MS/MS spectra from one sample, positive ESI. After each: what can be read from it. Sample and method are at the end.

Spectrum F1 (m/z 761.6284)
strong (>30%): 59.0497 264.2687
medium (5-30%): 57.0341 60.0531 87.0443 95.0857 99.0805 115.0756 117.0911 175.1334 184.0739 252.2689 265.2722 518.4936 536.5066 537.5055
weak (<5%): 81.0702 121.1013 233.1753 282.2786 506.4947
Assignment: A weak lead: HexCer 36:1;O3, C42H81NO9, [M+NH4]+. RT 365 s.
Annotated peaks: 536.5066 C34H66NO3+; 506.4947 C33H64NO2+; 282.2786 C18H36NO+; 264.2687 C18H34N+; 252.2689 C17H34N+; 233.1753 C12H25O4+; 175.1334 C9H19O3+; 121.1013 C9H13+; 117.0911 C6H13O2+; 115.0756 C6H11O2+; 99.0805 C6H11O+; 95.0857 C7H11+; 87.0443 C4H7O2+; 81.0702 C6H9+; 59.0497 C3H7O+; 57.0341 C3H5O+

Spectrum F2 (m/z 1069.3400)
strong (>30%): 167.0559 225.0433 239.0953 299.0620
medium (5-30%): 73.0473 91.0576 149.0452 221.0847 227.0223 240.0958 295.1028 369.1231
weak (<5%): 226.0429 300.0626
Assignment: Reads as siloxane background ion. RT 361 s.

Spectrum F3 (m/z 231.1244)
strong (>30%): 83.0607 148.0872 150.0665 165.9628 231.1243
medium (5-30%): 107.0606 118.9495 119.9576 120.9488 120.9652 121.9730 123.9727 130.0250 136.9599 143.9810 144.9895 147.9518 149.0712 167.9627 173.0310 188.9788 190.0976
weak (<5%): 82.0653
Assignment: Ion C12H15N4O+, likely [M+H]+ of C12H14N4O; structure open. This scan alone may not settle the call. RT 360 s.
Annotated peaks: 231.1243 C12H15N4O+ (precursor); 190.0976 C10H12N3O+; 150.0665 C7H8N3O+; 149.0712 C8H9N2O+; 148.0872 C8H10N3+; 107.0606 C6H7N2+; 83.0607 C4H7N2+; 82.0653 C5H8N+

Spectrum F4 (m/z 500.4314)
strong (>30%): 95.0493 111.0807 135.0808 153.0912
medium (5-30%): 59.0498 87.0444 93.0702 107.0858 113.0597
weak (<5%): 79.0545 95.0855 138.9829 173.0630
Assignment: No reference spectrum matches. Tentative formulas, best first: C29H58NO5+, score 0.85. Under C29H58NO5+: main product ions: 153.0912 C9H13O2+, 135.0808 C9H11O+, 113.0597 C6H9O2+, 111.0807 C7H11O+, 107.0858 C8H11+, 95.0855 C7H11+, 95.0493 C6H7O+, 93.0702 C7H9+, 87.0444 C4H7O2+, 79.0545 C6H7+, 59.0498 C3H7O+. RT 358 s.

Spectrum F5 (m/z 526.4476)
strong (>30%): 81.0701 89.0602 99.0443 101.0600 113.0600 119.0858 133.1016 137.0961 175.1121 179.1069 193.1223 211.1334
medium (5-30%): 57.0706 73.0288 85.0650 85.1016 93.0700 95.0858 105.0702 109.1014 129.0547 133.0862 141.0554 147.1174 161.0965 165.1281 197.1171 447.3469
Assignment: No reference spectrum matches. Formula: undetermined. Low-mass fragments fit 165.1281 C11H17O+, 147.1174 C11H15+, 141.0554 C7H9O3+, 133.1016 C10H13+, 119.0858 C9H11+, 109.1014 C8H13+, 105.0702 C8H9+, 95.0858 C7H11+, 93.0700 C7H9+, 89.0602 C4H9O2+, 85.1016 C6H13+, 81.0701 C6H9+, 73.0288 C3H5O2+, 57.0706 C4H9+. Possible markers: 89.0602 (polyethylene glycol unit). RT 363 s.

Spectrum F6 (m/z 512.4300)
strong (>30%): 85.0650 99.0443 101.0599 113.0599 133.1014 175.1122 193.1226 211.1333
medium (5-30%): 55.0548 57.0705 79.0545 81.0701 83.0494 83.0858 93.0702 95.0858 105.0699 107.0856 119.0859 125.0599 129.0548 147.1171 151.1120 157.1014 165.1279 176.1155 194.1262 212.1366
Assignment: Ion C30H58NO5+, likely [M+NH4]+ of C30H54O5; structure open. RT 353 s.
Annotated peaks: 211.1333 C12H19O3+; 193.1226 C12H17O2+; 175.1122 C12H15O+; 165.1279 C11H17O+; 157.1014 C12H13+; 151.1120 C10H15O+; 147.1171 C11H15+; 133.1014 C10H13+; 129.0548 C6H9O3+; 125.0599 C7H9O2+; 119.0859 C9H11+; 113.0599 C6H9O2+; 107.0856 C8H11+; 105.0699 C8H9+; 101.0599 C5H9O2+; 99.0443 C5H7O2+; 95.0858 C7H11+; 93.0702 C7H9+; 85.0650 C5H9O+; 83.0858 C6H11+; 83.0494 C5H7O+; 81.0701 C6H9+; 79.0545 C6H7+; 57.0705 C4H9+; 55.0548 C4H7+

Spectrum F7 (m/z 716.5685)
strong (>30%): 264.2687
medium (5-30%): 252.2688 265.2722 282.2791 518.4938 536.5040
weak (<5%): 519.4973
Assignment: Likely the lipid HexCer 34:1;O3 (C40H77NO9, [M+H]+). RT 363 s.
Annotated peaks: 536.5040 C34H66NO3+; 518.4938 C34H64NO2+; 282.2791 C18H36NO+; 264.2687 C18H34N+; 252.2688 C17H34N+

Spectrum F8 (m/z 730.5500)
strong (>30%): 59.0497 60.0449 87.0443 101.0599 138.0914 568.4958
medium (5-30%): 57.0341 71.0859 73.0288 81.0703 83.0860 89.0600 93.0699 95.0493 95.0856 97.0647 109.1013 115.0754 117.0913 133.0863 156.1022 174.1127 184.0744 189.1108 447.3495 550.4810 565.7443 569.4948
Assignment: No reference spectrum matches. Tentative formulas, best first: C40H76NO10+, score 0.19. Mass differences fit C6H10O5 to 568.4958. Low-mass fragments fit 133.0863 C6H13O3+, 109.1013 C8H13+, 95.0856 C7H11+, 93.0699 C7H9+, 89.0600 C4H9O2+, 87.0443 C4H7O2+, 83.0860 C6H11+, 81.0703 C6H9+, 73.0288 C3H5O2+, 71.0859 C5H11+, 60.0449 C2H6NO+, 59.0497 C3H7O+, 57.0341 C3H5O+. Possible markers: 89.0600 (polyethylene glycol unit). RT 354 s.

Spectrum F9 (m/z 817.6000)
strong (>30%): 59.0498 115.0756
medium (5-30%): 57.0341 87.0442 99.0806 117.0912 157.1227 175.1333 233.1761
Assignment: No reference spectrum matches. Formula: undetermined. Low-mass fragments fit 87.0442 C4H7O2+, 59.0498 C3H7O+, 57.0341 C3H5O+. RT 364 s.

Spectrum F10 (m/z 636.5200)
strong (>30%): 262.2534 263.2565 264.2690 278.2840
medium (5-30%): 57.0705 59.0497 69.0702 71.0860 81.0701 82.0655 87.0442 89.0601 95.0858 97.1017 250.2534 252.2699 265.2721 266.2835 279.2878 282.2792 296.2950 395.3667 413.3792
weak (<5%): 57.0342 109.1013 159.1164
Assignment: Best ion formula, uncertain: C38H70NO6+. RT 362 s.
Annotated peaks: 413.3792 C29H49O+; 296.2950 C19H38NO+; 282.2792 C18H36NO+; 278.2840 C19H36N+; 266.2835 C18H36N+; 264.2690 C18H34N+; 262.2534 C18H32N+; 252.2699 C17H34N+; 250.2534 C17H32N+; 159.1164 C12H15+; 109.1013 C8H13+; 97.1017 C7H13+; 95.0858 C7H11+; 87.0442 C4H7O2+; 82.0655 C5H8N+; 81.0701 C6H9+; 71.0860 C5H11+; 69.0702 C5H9+; 59.0497 C3H7O+; 57.0705 C4H9+; 57.0342 C3H5O+
Possible structures for C38H69NO6 [M+H]+ (probability): 0.10 CCCCCCCCCCCCCC=CC(O)C(CO)NC(=O)CCCCCCC1C(O)CC(=O)C1C=CC(O)CCCCC; 0.90 something else

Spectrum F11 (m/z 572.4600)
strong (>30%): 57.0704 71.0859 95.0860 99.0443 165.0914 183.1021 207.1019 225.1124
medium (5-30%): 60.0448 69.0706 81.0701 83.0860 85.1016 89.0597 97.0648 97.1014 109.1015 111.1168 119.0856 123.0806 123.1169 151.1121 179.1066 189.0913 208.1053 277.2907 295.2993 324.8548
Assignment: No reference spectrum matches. Formula: undetermined. Low-mass fragments fit 123.1169 C9H15+, 119.0856 C9H11+, 111.1168 C8H15+, 109.1015 C8H13+, 97.1014 C7H13+, 95.0860 C7H11+, 89.0597 C4H9O2+, 85.1016 C6H13+, 83.0860 C6H11+, 81.0701 C6H9+, 71.0859 C5H11+, 69.0706 C5H9+, 60.0448 C2H6NO+, 57.0704 C4H9+. RT 356 s.

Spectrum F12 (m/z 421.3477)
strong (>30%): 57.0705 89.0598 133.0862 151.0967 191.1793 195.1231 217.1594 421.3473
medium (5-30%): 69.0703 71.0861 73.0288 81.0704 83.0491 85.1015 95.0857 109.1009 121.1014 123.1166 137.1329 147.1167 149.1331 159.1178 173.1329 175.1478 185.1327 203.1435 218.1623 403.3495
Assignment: Ion formula C30H45O+; adduct and structure open. This scan alone may not settle the call. RT 351 s.
Annotated peaks: 421.3473 C30H45O+ (precursor); 217.1594 C15H21O+; 203.1435 C14H19O+; 191.1793 C14H23+; 185.1327 C14H17+; 175.1478 C13H19+; 173.1329 C13H17+; 159.1178 C12H15+; 149.1331 C11H17+; 147.1167 C11H15+; 137.1329 C10H17+; 123.1166 C9H15+; 121.1014 C9H13+; 109.1009 C8H13+; 95.0857 C7H11+; 85.1015 C6H13+; 83.0491 C5H7O+; 81.0704 C6H9+; 71.0861 C5H11+; 69.0703 C5H9+; 57.0705 C4H9+

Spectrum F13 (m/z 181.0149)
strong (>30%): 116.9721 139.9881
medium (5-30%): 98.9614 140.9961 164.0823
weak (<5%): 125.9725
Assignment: Reads as inorganic or metal-containing ion. RT 360 s.

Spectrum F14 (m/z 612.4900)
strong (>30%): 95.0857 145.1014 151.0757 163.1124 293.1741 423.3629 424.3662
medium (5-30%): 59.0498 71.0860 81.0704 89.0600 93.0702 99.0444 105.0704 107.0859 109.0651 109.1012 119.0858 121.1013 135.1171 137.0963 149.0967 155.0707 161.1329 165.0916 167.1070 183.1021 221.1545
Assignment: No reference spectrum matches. Formula: undetermined. Low-mass fragments fit 163.1124 C11H15O+, 161.1329 C12H17+, 155.0707 C8H11O3+, 149.0967 C10H13O+, 145.1014 C11H13+, 135.1171 C10H15+, 121.1013 C9H13+, 119.0858 C9H11+, 109.1012 C8H13+, 107.0859 C8H11+, 105.0704 C8H9+, 95.0857 C7H11+, 93.0702 C7H9+, 89.0600 C4H9O2+, 81.0704 C6H9+, 71.0860 C5H11+, 59.0498 C3H7O+. RT 355 s.

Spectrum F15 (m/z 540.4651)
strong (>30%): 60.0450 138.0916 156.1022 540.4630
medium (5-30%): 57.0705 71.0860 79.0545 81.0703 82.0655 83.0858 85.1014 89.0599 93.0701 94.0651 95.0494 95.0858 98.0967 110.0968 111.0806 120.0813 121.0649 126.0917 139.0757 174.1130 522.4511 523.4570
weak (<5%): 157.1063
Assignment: Best ion formula, uncertain: C32H62NO5+. Another ion of the same compound would help confirm this. RT 352 s.
Annotated peaks: 540.4630 C32H62NO5+ (precursor); 522.4511 C32H60NO4+; 174.1130 C8H16NO3+; 156.1022 C8H14NO2+; 139.0757 C8H11O2+; 121.0649 C8H9O+; 111.0806 C7H11O+; 95.0858 C7H11+; 95.0494 C6H7O+; 93.0701 C7H9+; 85.1014 C6H13+; 83.0858 C6H11+; 81.0703 C6H9+; 79.0545 C6H7+; 71.0860 C5H11+; 57.0705 C4H9+

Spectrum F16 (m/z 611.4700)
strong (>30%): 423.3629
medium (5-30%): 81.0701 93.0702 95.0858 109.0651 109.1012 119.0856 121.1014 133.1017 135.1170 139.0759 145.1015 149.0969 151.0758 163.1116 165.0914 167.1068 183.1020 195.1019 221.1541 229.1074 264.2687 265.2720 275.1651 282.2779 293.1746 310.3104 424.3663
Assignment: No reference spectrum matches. Formula: undetermined. Low-mass fragments fit 149.0969 C10H13O+, 145.1015 C11H13+, 135.1170 C10H15+, 133.1017 C10H13+, 121.1014 C9H13+, 119.0856 C9H11+, 109.1012 C8H13+, 95.0858 C7H11+, 93.0702 C7H9+, 81.0701 C6H9+. RT 356 s.

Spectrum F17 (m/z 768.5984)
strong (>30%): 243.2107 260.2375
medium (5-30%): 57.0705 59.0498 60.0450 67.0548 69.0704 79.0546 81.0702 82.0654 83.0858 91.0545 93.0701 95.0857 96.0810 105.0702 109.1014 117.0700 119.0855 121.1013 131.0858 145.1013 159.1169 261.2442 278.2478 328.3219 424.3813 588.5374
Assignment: A weak lead: HexCer 38:3;O3, C44H81NO9, [M+H]+. RT 352 s.
Annotated peaks: 588.5374 C38H70NO3+; 424.3813 C26H50NO3+; 328.3219 C20H42NO2+; 278.2478 C18H32NO+; 261.2442 C15H33O3+; 260.2375 C18H30N+; 243.2107 C18H27+; 159.1169 C12H15+; 145.1013 C11H13+; 131.0858 C10H11+; 121.1013 C9H13+; 119.0855 C9H11+; 117.0700 C9H9+; 109.1014 C8H13+; 105.0702 C8H9+; 96.0810 C6H10N+; 95.0857 C7H11+; 93.0701 C7H9+; 91.0545 C7H7+; 83.0858 C6H11+; 82.0654 C5H8N+; 81.0702 C6H9+; 79.0546 C6H7+; 69.0704 C5H9+; 67.0548 C5H7+; 60.0450 C2H6NO+; 59.0498 C3H7O+; 57.0705 C4H9+

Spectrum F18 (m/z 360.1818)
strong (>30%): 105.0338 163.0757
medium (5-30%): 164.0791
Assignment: Tentatively Di(propylene glycol) dibenzoate, CC(COCC(C)OC(=O)c1ccccc1)OC(=O)c1ccccc1 (C20H22O5, [M+NH4]+). Class: Benzene and substituted derivatives. RT 355 s.
Annotated peaks: 163.0757 C10H11O2+; 105.0338 C7H5O+
Possible structures for C20H22O5 [M+NH4]+ (probability): 0.63 Di(propylene glycol) dibenzoate, CC(COCC(C)OC(=O)c1ccccc1)OC(=O)c1ccccc1; 0.14 2-(2-benzoyloxypropoxy)propyl benzoate, CC(COC(=O)c1ccccc1)OCC(C)OC(=O)c1ccccc1; 0.06 2-(1-benzoyloxypropan-2-yloxy)propyl benzoate, CC(COC(=O)c1ccccc1)OC(C)COC(=O)c1ccccc1; 0.04 3-(3-benzoyloxypropoxy)propyl benzoate, O=C(OCCCOCCCOC(=O)c1ccccc1)c1ccccc1; 0.13 something else

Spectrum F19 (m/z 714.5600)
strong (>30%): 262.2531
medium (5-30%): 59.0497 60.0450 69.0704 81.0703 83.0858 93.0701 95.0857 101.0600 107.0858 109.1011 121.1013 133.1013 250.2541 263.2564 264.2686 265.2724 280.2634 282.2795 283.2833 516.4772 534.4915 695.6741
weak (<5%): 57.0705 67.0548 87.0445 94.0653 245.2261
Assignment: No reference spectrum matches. Formula: undetermined. Low-mass fragments fit 133.1013 C10H13+, 121.1013 C9H13+, 109.1011 C8H13+, 107.0858 C8H11+, 95.0857 C7H11+, 93.0701 C7H9+, 83.0858 C6H11+, 81.0703 C6H9+, 69.0704 C5H9+, 60.0450 C2H6NO+, 59.0497 C3H7O+. RT 352 s.

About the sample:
Sample origin: Homo sapiens
MS platform: Q Exactive
Extract: ethanol-water (9:1)
Method: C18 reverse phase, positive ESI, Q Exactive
Material: feces
Time: day 1
